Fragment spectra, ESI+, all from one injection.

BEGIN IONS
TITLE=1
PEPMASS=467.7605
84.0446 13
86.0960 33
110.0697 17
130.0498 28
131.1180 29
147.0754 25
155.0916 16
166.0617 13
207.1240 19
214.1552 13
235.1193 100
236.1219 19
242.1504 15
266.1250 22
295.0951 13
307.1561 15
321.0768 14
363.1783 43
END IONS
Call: Fragments with one fitting formula: 131.1180 C6H15N2O+, 130.0498 C5H8NO3+, 86.0960 C5H12N+, 84.0446 C4H6NO+. Commonly read as 86.0960 (leucine or isoleucine immonium), though other structures fit. No confident formula. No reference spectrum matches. Retention 2.9 min.

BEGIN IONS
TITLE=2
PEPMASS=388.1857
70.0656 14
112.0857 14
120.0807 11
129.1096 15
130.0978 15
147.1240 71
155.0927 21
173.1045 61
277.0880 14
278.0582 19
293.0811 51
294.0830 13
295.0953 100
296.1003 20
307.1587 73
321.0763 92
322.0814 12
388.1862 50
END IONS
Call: Fragments with one fitting formula: 155.0927 C6H11N4O+, 147.1240 C5H15N4O+, 130.0978 C5H12N3O+, 120.0807 C8H10N+, 70.0656 C4H8N+. No confident formula. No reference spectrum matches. Retention 2.9 min.

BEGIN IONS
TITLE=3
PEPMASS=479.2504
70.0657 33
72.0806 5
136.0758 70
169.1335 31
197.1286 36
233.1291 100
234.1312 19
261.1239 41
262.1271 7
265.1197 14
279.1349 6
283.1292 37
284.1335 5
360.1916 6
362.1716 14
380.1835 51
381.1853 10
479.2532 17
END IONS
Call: Best ion formula, uncertain: C23H35N4O7+. Likely class: Polypeptides. Confidence 0.85. Retention 2.9 min.
Peak formulas, by exact mass: m/z 70.0657 C4H8N+; m/z 72.0806 C4H10N+; m/z 136.0758 C8H10NO+; m/z 169.1335 C9H17N2O+; m/z 197.1286 C10H17N2O2+; m/z 233.1291 C13H17N2O2+; m/z 261.1239 C14H17N2O3+; m/z 283.1292 C13H19N2O5+; m/z 360.1916 C19H26N3O4+; m/z 362.1716 C18H24N3O5+; m/z 479.2532 C23H35N4O7+ precursor
Structure candidates for C23H34N4O7 [M+H]+, most likely first: CC(C)C(N)C(=O)N1CCCC1C(=O)NC(Cc1ccc(O)cc1)C(=O)NC(C(=O)O)C(C)O (in silico): 0.06; COC(=O)C(CO)NC(=O)C(Cc1ccc(O)cc1)NC(=O)C1CCCN1C(=O)C(N)C(C)C (in silico): 0.04; CC(C)C(NC(=O)C1CCCN1C(=O)C(N)Cc1ccc(O)cc1)C(=O)NC(C(=O)O)C(C)O (in silico): 0.04; not listed: 0.86

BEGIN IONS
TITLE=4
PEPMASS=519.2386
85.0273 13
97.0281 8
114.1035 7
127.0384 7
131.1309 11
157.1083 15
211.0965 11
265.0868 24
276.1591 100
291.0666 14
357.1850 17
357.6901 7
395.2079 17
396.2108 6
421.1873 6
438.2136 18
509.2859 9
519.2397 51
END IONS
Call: Losses from the precursor: C6H10O5 to 357.1850. Fragments with one fitting formula: 157.1083 C6H13N4O+, 97.0281 C5H5O2+. No confident formula. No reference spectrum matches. Retention 3.0 min.

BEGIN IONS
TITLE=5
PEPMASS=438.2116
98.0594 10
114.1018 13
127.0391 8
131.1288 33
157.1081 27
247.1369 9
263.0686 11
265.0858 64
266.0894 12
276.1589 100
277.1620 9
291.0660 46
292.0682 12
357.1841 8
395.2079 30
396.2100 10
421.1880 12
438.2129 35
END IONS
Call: Losses from the precursor: C6H10O5 to 276.1589. Fragments with one fitting formula: 157.1081 C6H13N4O+, 131.1288 C5H15N4+, 127.0391 C6H7O3+. Candidate ion formulas, none certain: C21H29N5NaO4+ 0.10. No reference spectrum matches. Retention 3.0 min.

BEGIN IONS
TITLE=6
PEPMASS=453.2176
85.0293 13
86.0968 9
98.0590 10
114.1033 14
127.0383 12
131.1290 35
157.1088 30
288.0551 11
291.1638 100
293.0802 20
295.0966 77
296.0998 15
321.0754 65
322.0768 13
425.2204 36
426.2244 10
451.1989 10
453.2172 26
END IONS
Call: Losses from the precursor: C6H10O5 to 291.1638. Fragments with one fitting formula: 131.1290 C5H15N4+, 86.0968 C5H12N+. No confident formula. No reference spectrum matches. Retention 3.0 min.

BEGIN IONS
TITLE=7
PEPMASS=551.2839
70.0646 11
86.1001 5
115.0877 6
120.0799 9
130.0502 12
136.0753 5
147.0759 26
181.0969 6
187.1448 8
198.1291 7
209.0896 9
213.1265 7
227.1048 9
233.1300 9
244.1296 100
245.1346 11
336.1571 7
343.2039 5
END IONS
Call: Fragments with one fitting formula: 147.0759 C5H11N2O3+, 136.0753 C8H10NO+, 130.0502 C5H8NO3+, 70.0646 C4H8N+. No confident formula. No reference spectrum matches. Retention 3.0 min.

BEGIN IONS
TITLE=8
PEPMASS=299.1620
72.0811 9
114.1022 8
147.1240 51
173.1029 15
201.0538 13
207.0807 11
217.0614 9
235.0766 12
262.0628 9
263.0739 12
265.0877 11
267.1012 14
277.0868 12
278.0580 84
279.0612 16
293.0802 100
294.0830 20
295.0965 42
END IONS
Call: Fragments with one fitting formula: 147.1240 C5H15N4O+, 114.1022 C5H12N3+, 72.0811 C4H10N+. No confident formula. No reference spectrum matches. Retention 3.0 min.

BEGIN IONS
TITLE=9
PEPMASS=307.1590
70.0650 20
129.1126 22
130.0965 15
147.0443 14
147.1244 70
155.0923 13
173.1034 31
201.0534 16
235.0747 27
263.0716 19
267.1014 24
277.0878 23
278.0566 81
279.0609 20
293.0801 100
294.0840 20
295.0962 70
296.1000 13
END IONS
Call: Likely metal adduct ion. Confidence 0.56. Retention 3.1 min.

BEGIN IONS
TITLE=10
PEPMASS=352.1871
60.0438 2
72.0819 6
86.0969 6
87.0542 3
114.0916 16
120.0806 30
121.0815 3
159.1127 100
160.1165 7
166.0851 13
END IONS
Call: [M+H]+ of C17H25N3O5; a weak lead is Ser-Val-Phe, CC(C)C(NC(=O)C(N)CO)C(=O)NC(Cc1ccccc1)C(=O)O or something close to it. Confidence 0.51. Retention 3.2 min.
Peak formulas, by exact mass: m/z 86.0969 C5H12N+; m/z 114.0916 C6H12NO+; m/z 120.0806 C8H10N+; m/z 159.1127 C7H15N2O2+
Structure candidates for C17H25N3O5 [M+H]+, most likely first: Ser-Val-Phe, CC(C)C(NC(=O)C(N)CO)C(=O)NC(Cc1ccccc1)C(=O)O: 0.19; Val-Ser-Phe, CC(C)C(N)C(=O)NC(CO)C(=O)NC(Cc1ccccc1)C(=O)O: 0.04; not listed: 0.77

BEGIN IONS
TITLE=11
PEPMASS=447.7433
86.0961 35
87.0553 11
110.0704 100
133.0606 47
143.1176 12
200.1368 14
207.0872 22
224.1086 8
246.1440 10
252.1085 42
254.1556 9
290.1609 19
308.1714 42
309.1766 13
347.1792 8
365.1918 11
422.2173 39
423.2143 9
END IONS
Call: Fragments with one fitting formula: 143.1176 C7H15N2O+, 87.0553 C3H7N2O+, 86.0961 C5H12N+. Commonly read as 86.0961 (leucine or isoleucine immonium), though other structures fit. No confident formula. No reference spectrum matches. Retention 3.3 min.

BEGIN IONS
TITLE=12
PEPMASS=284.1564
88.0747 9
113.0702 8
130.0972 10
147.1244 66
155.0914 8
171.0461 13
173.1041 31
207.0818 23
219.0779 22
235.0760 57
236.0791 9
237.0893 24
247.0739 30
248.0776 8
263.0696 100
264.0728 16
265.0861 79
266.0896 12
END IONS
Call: Fragments with one fitting formula: 147.1244 C5H15N4O+, 130.0972 C5H12N3O+. No confident formula. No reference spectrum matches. Retention 3.3 min.

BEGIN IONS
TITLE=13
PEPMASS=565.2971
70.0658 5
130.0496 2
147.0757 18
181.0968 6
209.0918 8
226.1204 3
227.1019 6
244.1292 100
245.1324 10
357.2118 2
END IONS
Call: Best ion formula, uncertain: C26H41N6O8+. Likely class: Polypeptides. Confidence 0.83. Retention 3.3 min.
Peak formulas, by exact mass: m/z 70.0658 C4H8N+; m/z 147.0757 C5H11N2O3+; m/z 181.0968 C9H13N2O2+; m/z 209.0918 C10H13N2O3+; m/z 227.1019 C10H15N2O4+; m/z 244.1292 C10H18N3O4+

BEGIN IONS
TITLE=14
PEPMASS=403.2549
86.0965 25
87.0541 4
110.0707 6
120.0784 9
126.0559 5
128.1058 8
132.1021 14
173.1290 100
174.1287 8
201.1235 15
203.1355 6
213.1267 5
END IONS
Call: Fragments with one fitting formula: 132.1021 C6H14NO2+, 110.0707 C5H8N3+, 86.0965 C5H12N+. Commonly read as 86.0965 (leucine or isoleucine immonium), though other structures fit. No confident formula. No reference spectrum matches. Retention 3.6 min.

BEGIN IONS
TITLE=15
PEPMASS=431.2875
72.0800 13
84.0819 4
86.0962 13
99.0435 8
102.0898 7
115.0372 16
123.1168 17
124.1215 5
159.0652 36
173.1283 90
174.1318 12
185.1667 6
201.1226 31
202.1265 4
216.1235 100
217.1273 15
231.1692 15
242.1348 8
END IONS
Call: Best ion formula, uncertain: C20H39N4O6+. Confidence 0.51. Retention 3.8 min.
Peak formulas, by exact mass: m/z 72.0800 C4H10N+; m/z 86.0962 C5H12N+; m/z 99.0435 C5H7O2+; m/z 123.1168 C9H15+; m/z 159.0652 C7H11O4+; m/z 173.1283 C8H17N2O2+; m/z 201.1226 C9H17N2O3+; m/z 216.1235 C10H18NO4+; m/z 231.1692 C11H23N2O3+; m/z 242.1348 C7H20N3O6+

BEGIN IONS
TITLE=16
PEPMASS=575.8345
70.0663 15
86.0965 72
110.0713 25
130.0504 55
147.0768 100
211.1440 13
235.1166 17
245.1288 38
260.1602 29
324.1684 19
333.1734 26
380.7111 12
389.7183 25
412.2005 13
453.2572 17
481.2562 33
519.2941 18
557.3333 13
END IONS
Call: Fragments with one fitting formula: 147.0768 C5H11N2O3+, 110.0713 C5H8N3+, 86.0965 C5H12N+. Commonly read as 110.0713 (histidine immonium), 86.0965 (leucine or isoleucine immonium), though other structures fit. No confident formula. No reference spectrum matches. Retention 4.1 min.

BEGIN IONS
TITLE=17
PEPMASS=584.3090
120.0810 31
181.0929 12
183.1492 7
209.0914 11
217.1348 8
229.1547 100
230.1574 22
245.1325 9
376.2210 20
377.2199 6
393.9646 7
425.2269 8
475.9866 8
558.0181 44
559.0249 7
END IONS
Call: Ion C30H42N5O7+, likely [M+H]+ of C30H41N5O7; structure open. Likely class: Polypeptides. Confidence 0.86. Retention 4.4 min.
Peak formulas, by exact mass: m/z 120.0810 C8H10N+; m/z 181.0929 C4H13N4O4+; m/z 183.1492 C10H19N2O+; m/z 209.0914 C10H13N2O3+; m/z 229.1547 C11H21N2O3+; m/z 245.1325 C19H17+; m/z 425.2269 C21H33N2O7+

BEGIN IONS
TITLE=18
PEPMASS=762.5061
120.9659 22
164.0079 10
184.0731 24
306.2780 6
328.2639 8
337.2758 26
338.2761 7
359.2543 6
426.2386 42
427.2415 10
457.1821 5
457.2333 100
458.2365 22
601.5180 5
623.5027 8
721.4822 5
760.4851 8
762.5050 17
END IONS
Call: Ion C41H74NNaO8P+, likely [M+Na]+ of C41H74NO8P; structure open. Likely class: Glycerophospholipids. Confidence 0.82. Retention 9.6 min.
Peak formulas, by exact mass: m/z 164.0079 C2H8NNaO4P+; m/z 306.2780 C20H36NO+; m/z 328.2639 C22H34NO+; m/z 337.2758 C24H35N+•; m/z 359.2543 C21H36NaO3+; m/z 721.4822 C41H70O8P+; m/z 762.5050 C41H74NNaO8P+ precursor
Structure candidates for C41H74NO8P [M+Na]+, most likely first: LNAPE 18:2/N-18:2, CCCCCC=CCC=CCCCCCCCC(=O)NCCOP(=O)(O)OCC(O)COC(=O)CCCCCCCC=CCC=CCCCCC: 0.30; not listed: 0.70

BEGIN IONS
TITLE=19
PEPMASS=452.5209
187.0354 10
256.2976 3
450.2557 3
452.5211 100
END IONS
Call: Best ion formula, uncertain: C31H66N+. A better scan would help confirm this. Retention 10.5 min.

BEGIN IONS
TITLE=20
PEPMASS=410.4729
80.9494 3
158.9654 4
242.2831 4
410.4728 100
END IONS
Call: Composition C28H60N+; not identified further. Retention 11.2 min.

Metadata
Source given for the study: food metagenome
Instrument: maXis
Preparation in this study: Foods extracted in ethanol; C18 reversed-phase UHPLC on a Bruker maXis Impact, positive polarity LC-MS/MS.
Extract: ethanol
Method: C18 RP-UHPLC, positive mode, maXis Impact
Dose: 10x dilution
Material: food
Dataset: FOOD Project - Plate 1
